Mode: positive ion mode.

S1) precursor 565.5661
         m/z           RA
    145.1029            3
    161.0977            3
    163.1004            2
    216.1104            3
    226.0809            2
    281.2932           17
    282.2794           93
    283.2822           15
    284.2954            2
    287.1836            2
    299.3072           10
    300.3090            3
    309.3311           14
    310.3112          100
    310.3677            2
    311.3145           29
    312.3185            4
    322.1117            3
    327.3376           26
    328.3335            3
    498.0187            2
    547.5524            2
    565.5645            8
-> Likely N-[2-(hexadecanoylamino)ethyl]octadecanamide, CCCCCCCCCCCCCCCCCC(=O)NCCNC(=O)CCCCCCCCCCCCCCC or a close isomer (C36H72N2O2, [M+H]+). Likely class: Fatty Acyls. A better scan would help confirm this. tR 582 s.
Possible structures for C36H72N2O2 [M+H]+ (probability): N-[2-(hexadecanoylamino)ethyl]octadecanamide, CCCCCCCCCCCCCCCCCC(=O)NCCNC(=O)CCCCCCCCCCCCCCC 0.74; not listed 0.26

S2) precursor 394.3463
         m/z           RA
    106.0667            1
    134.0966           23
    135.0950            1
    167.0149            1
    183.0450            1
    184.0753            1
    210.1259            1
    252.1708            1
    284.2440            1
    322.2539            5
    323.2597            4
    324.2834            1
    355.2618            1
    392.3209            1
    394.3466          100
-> C28H44N+; most likely C28H43N as [M+H]+. No structure assigned. Likely class: Benzene and substituted derivatives. A better scan would help confirm this. tR 595 s.
Possible structures for C28H43N [M+H]+ (probability): DODPA, CC(C)(C)CC(C)(C)c1ccc(Nc2ccc(C(C)(C)CC(C)(C)C)cc2)cc1 0.30; CCCCCC(C)(C)c1ccc(Nc2ccc(C(C)(C)CCCCC)cc2)cc1 0.11; CCC(C)(C)C(C)(C)c1ccc(Nc2ccc(C(C)(C)C(C)(C)CC)cc2)cc1 0.04; not listed 0.55

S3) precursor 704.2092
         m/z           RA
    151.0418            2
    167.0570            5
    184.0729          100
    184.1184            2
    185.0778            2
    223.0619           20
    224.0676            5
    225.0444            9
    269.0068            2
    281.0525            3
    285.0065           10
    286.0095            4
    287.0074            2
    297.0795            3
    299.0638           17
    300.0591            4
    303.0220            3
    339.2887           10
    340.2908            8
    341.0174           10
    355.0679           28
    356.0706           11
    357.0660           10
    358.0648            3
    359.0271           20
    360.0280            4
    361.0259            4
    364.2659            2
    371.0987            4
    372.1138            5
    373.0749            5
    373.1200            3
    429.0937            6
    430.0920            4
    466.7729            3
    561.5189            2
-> Reads as siloxane background ion. A better scan would help confirm this. tR 573 s.

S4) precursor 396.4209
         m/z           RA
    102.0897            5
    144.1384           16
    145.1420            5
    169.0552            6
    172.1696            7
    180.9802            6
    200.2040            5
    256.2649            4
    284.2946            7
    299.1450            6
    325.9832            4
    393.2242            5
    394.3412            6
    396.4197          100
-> Assigned ions: 284.2946 C18H38NO+, 256.2649 C16H34NO+, 172.1696 C10H22NO+, 144.1384 C8H18NO+. Tentative composition C26H54NO+. tR 617 s.

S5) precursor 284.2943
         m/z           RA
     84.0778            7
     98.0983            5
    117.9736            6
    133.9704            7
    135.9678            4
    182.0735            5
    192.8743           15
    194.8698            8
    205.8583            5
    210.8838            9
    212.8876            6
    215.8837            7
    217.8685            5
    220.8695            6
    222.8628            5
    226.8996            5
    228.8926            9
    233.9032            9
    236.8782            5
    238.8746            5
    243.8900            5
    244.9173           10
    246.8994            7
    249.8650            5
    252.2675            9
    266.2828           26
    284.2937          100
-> Losses from the precursor: CH4O to 252.2675. Tentative composition C18H38NO+. tR 561 s.

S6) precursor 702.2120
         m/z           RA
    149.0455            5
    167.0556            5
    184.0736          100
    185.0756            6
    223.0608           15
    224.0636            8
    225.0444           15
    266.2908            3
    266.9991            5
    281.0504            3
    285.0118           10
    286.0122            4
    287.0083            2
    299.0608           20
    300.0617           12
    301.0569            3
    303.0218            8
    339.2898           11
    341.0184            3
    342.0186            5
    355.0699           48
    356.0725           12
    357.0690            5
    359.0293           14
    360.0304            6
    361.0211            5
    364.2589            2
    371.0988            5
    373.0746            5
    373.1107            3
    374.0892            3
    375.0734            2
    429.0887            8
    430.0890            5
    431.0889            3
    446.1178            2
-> Reads as siloxane background ion. tR 572 s.

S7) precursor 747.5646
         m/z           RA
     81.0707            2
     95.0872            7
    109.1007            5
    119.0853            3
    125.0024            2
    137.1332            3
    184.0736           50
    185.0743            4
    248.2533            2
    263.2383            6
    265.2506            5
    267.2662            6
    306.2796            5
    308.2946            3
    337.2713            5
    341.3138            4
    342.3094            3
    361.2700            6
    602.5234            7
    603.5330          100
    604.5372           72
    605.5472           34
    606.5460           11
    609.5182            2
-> Losses from the precursor: C2H8NO4P to 606.5460. Small ions: 109.1007 C8H13+. tR 566 s.

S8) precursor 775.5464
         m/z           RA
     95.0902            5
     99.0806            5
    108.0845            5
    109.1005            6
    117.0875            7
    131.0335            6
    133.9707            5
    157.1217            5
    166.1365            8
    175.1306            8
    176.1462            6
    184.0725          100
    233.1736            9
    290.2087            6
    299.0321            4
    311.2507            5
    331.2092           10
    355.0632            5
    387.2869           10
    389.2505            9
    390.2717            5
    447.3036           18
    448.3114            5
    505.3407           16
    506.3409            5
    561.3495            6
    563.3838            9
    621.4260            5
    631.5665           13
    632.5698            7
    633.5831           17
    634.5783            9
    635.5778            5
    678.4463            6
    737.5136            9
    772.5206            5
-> Small ions: 109.1005 C8H13+, 99.0806 C6H11O+. tR 575 s.

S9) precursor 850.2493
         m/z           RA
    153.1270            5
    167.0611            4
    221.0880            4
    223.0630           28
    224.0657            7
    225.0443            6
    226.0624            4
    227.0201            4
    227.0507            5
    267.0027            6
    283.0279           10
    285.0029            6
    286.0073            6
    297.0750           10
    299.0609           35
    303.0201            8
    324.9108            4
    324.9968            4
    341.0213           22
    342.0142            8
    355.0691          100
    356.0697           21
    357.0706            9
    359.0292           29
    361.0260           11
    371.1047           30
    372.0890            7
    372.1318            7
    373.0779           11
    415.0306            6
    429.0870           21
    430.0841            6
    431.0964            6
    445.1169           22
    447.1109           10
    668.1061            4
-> Reads as siloxane background ion. tR 622 s.

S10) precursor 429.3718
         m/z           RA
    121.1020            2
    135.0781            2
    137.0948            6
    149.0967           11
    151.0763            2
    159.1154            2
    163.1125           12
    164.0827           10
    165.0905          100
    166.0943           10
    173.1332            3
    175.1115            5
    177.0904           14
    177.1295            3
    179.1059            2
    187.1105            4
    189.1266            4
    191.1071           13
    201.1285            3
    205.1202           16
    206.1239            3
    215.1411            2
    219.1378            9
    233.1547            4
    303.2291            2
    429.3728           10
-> C29H49O2+; most likely C29H48O2 as [M+H]+. No structure assigned. Likely class: Prenol lipids. tR 631 s.
Possible structures for C29H48O2 [M+H]+ (probability): C=C(C)CCCC(C)CCCC(C)CCCC1(C)CCc2c(C)c(O)c(C)c(C)c2O1 0.30; C=C(C)C(CCC(C)CCCC(C)C)CCC1(C)CCc2c(C)c(O)c(C)c(C)c2O1 0.03; not listed 0.67

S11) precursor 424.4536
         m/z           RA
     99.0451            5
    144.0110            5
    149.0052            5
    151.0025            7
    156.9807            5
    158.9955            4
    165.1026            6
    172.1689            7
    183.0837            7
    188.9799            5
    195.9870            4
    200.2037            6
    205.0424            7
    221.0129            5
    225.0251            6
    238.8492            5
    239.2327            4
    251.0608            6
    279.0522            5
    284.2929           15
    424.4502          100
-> Tentative composition C28H58NO+. A better scan would help confirm this. tR 649 s.

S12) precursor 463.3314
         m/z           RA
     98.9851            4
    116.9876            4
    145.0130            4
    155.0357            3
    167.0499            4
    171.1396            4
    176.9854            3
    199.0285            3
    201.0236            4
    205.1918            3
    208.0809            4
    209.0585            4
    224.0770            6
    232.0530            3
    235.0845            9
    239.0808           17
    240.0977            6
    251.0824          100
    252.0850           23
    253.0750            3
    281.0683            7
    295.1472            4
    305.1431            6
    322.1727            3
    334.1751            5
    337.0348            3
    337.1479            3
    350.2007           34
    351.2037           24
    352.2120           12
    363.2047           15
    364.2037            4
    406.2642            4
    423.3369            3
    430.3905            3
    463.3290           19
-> Tentative composition C30H43N2O2+. A better scan would help confirm this. tR 618 s.
Possible structures for C30H42N2O2 [M+H]+ (probability): 1,4-bis(octylamino)anthracene-9,10-dione, CCCCCCCCNc1ccc(NCCCCCCCC)c2c1C(=O)c1ccccc1C2=O 0.18; 1-(2-ethylhexylamino)-4-(octylamino)anthracene-9,10-dione, CCCCCCCCNc1ccc(NCC(CC)CCCC)c2c1C(=O)c1ccccc1C2=O 0.03; not listed 0.79

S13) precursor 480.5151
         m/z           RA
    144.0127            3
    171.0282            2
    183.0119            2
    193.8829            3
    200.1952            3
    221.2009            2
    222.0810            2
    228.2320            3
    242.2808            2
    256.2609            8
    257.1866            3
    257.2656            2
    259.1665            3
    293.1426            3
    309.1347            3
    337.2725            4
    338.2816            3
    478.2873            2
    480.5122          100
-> Tentative composition C32H66NO+. A better scan would help confirm this. tR 588 s.

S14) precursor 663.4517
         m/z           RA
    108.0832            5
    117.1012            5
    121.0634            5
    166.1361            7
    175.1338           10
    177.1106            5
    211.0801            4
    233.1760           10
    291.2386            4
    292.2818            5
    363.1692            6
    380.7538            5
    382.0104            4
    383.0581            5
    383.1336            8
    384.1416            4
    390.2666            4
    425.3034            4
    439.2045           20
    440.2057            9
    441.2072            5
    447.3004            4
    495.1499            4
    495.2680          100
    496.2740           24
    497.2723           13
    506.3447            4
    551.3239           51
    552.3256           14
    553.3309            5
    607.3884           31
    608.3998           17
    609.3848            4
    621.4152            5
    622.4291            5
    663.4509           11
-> Losses from the precursor: C4H8 to 607.3884. Likely Tris(2,4-di-tert-butylphenyl)phosphate, CC(C)(C)c1ccc(OP(=O)(Oc2ccc(C(C)(C)C)cc2C(C)(C)C)Oc2ccc(C(C)(C)C)cc2C(C)(C)C)c(C(C)(C)C)c1 (C42H63O4P, [M+H]+). tR 668 s.
Possible structures for C42H63O4P [M+H]+ (probability): Tris(2,4-di-tert-butylphenyl)phosphate, CC(C)(C)c1ccc(OP(=O)(Oc2ccc(C(C)(C)C)cc2C(C)(C)C)Oc2ccc(C(C)(C)C)cc2C(C)(C)C)c(C(C)(C)C)c1 0.81; not listed 0.19

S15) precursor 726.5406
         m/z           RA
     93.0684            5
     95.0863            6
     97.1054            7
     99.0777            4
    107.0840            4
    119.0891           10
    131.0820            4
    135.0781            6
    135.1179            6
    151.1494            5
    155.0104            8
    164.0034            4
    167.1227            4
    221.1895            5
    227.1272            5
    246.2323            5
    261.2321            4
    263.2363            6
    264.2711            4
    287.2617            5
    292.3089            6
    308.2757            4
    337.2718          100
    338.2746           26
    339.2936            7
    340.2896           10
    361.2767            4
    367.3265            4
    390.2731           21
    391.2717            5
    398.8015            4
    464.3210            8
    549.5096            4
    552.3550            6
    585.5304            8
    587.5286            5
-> The ion is C41H77NO7P+. tR 593 s.

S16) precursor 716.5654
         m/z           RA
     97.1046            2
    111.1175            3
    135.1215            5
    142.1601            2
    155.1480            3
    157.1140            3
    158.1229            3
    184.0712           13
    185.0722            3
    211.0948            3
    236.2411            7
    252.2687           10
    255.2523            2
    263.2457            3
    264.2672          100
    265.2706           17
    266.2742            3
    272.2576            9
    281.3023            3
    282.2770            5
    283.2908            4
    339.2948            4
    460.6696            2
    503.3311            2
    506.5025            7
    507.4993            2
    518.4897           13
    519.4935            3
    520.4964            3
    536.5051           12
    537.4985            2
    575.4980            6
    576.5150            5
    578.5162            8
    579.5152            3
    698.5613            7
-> Losses from the precursor: C6H12O6 to 536.5051. The ion is C40H78NO9+. A better scan would help confirm this. tR 584 s.

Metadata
Sample origin: Homo sapiens
Acquired on: maXis
Run details: material: breast milk; extract: methanol-water (4:1); method: positive ESI, C18 RP-UPLC, maXis Impact, 5 uL injection; clinical group: healthy
